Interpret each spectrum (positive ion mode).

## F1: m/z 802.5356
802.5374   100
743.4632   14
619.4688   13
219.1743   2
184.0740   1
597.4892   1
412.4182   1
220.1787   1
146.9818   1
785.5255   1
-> Neutral losses: C3H9N to 743.4632. Fragment formulas: 743.4632 C41H69NaO8P+, 412.4182 C26H54NO2+, 219.1743 C15H23O+. Probably PC 36:5, C44H78NO8P, as [M+Na]+. Estimated probability 0.85. Eluted at 338 s.

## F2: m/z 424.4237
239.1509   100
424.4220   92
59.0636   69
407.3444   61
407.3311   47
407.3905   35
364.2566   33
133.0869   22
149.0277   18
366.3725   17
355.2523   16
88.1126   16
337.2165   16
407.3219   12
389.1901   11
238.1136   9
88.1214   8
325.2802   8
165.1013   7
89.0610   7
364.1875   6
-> By mass alone: 133.0869 C6H13O3+, 88.1126 C5H14N+. Possible markers: 133.0869 (polyethylene glycol unit). Eluted at 320 s.

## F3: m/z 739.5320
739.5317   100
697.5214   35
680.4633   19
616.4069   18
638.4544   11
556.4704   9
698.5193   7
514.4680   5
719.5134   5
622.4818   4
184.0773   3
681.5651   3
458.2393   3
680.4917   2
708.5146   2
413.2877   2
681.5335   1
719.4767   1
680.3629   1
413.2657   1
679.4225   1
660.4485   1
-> Neutral losses: C2H2O to 697.5214, C3H9N to 680.4633. Eluted at 300 s.

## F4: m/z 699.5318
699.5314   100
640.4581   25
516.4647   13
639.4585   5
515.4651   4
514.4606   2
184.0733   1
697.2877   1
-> Neutral losses: C3H9N to 640.4581. A weak lead: SM 32:1;O2, C37H75N2O6P, [M+Na]+. What was isolated is the M+2 isotope of that ion. Estimated probability 0.70. Eluted at 305 s.

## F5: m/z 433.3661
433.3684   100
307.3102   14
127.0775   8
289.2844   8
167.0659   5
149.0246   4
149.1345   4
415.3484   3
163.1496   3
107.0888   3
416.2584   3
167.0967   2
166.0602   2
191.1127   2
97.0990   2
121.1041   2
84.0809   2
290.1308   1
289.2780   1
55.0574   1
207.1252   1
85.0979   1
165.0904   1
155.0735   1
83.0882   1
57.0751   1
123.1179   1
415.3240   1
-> By mass alone: 123.1179 C9H15+, 84.0809 C5H10N+. Eluted at 325 s.

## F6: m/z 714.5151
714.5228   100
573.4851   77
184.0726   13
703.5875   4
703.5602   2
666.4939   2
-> Ranked ion formulas (unconfirmed): C39H72NO10+ (score 0.37, explains 74%). Eluted at 350 s.

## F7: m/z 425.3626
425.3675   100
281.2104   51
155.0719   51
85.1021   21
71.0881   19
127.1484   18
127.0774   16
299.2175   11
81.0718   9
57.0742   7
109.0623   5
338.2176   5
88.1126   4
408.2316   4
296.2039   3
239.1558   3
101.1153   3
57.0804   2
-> By mass alone: 127.1484 C9H19+, 88.1126 C5H14N+, 85.1021 C6H13+. Eluted at 335 s.

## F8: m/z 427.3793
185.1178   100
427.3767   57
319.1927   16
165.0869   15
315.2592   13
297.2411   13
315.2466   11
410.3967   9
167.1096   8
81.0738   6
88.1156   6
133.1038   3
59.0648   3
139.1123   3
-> Ion formula probably C26H51O4+. A better scan would help confirm this. Estimated probability 0.74. Eluted at 335 s.
Ranked candidates for C26H50O4 [M+H]+: bis (2ethylhexyl) sebacate, CCCCC(CC)COC(=O)CCCCCCCCC(=O)OCC(CC)CCCC 0.08 | Dioctyl sebacate, CCCCCCCCOC(=O)CCCCCCCCC(=O)OCCCCCCCC 0.07 | other 0.85

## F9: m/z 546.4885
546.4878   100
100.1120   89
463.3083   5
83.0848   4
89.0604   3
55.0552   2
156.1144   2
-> By mass alone: 100.1120 C6H14N+. Ranked ion formulas (unconfirmed): C35H64NO3+ (score 0.82, explains 83%). The first would be C35H63NO3 as [M+H]+. Eluted at 328 s.

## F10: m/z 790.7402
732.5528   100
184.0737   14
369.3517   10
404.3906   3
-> Ion formula probably C54H96NO2+. Much of the strong signal is not assigned to this ion. Eluted at 359 s.

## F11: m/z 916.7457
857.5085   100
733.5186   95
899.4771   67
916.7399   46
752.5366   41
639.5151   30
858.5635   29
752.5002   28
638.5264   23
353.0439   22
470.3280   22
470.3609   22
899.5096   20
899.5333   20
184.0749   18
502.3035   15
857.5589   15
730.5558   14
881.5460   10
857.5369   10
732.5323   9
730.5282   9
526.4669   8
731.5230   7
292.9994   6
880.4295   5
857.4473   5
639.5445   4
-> Ion formula probably C58H100NaO6+. What was isolated is the M+1 isotope of that ion. Eluted at 330 s.

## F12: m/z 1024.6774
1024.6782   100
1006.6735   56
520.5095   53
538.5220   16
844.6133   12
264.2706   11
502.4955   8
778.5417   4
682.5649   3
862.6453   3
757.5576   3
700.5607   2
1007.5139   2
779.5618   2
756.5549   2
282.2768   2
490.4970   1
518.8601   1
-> Neutral losses: H2O to 1006.6735, C6H12O6 to 844.6133. Fragments: 1006.6735 C52H96NO17+, 844.6133 C46H86NO12+, 682.5649 C40H76NO7+, 264.2706 C18H34N+. Tentatively iGb3Cer d18:1/16:0, CCCCCCCCCCCCCC=CC(O)C(COC1OC(CO)C(OC2OC(CO)C(O)C(OC3OC(CO)C(O)C(O)C3O)C2O)C(O)C1O)NC(=O)CCCCCCCCCCCCCCC or a related isomer (C52H97NO18, [M+H]+). Likely class: Sphingolipids. Estimated probability 0.53. Eluted at 340 s.
Ranked candidates for C52H97NO18 [M+H]+: CCCCCCCCCCCCCC=CC(O)C(COC1OC(CO)C(OC2OC(CO)C(OC3OC(CO)C(O)C(O)C3O)C(O)C2O)C(O)C1O)NC(=O)CCCCCCCCCCCCCCC 0.27 | iGb3Cer d18:1/16:0, CCCCCCCCCCCCCC=CC(O)C(COC1OC(CO)C(OC2OC(CO)C(O)C(OC3OC(CO)C(O)C(O)C3O)C2O)C(O)C1O)NC(=O)CCCCCCCCCCCCCCC 0.07 | CCCCCCCCCCCCCC=CC(O)C(COC1OC(COC2OC(COC3OC(CO)C(O)C(O)C3O)C(O)C(O)C2O)C(O)C(O)C1O)NC(=O)CCCCCCCCCCCCCCC 0.04 | other 0.62

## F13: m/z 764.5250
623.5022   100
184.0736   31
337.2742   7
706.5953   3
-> Fragment formulas: 337.2742 C21H37O3+, 184.0736 C5H15NO4P+. Composition C43H75NO8P+; not identified further. Eluted at 359 s.

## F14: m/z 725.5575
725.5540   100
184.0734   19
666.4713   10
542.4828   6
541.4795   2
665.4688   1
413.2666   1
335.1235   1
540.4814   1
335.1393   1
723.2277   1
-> Ranked ion formulas (unconfirmed): C41H78N2O6P+ (score 0.17, explains 89%). Eluted at 308 s.

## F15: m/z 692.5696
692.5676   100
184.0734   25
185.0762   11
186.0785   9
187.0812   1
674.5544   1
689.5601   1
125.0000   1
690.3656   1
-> Ranked ion formulas (unconfirmed): C37H79N3O6P+ (score 0.15, explains 76%). Eluted at 325 s.

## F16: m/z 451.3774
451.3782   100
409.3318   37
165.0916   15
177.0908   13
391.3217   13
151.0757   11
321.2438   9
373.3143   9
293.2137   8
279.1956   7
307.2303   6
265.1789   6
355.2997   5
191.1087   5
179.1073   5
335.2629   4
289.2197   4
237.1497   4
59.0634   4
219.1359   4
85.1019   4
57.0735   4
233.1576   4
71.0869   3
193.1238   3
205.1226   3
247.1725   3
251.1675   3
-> Neutral losses: C3H6 to 409.3318. Ion formula probably C28H51O4+. A better scan would help confirm this. Estimated probability 0.78. Eluted at 330 s.

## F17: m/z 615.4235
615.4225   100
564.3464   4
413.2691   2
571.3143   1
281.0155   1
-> Ion formula probably C35H60NaO7+. Another ion of the same compound would help confirm this. Eluted at 298 s.

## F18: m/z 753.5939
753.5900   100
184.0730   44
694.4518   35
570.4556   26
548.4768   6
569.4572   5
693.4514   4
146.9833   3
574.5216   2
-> Likely formula C43H81N2O6P ([M+H]+, ion C43H82N2O6P+). Estimated probability 0.82. Eluted at 336 s.

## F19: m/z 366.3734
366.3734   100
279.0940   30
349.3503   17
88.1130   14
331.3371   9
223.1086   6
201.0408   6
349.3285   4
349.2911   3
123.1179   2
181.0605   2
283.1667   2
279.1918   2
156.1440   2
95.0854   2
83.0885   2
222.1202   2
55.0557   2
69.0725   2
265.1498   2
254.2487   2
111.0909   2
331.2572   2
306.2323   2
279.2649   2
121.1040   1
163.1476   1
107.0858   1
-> Neutral losses: H2O + NH3 to 331.3371. Peaks explained: 331.3371 C24H43+, 123.1179 C9H15+, 95.0854 C7H11+, 88.1130 C5H14N+. Ion formula probably C24H48NO+. Eluted at 320 s.

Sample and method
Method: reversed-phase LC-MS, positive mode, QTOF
Run type: pooled QC
Data set: Metabolomics Workbench ST000763 - GNPS - Untargeted metabolomics and lipidomics of scleroderma PAH discovery cohort
MassIVE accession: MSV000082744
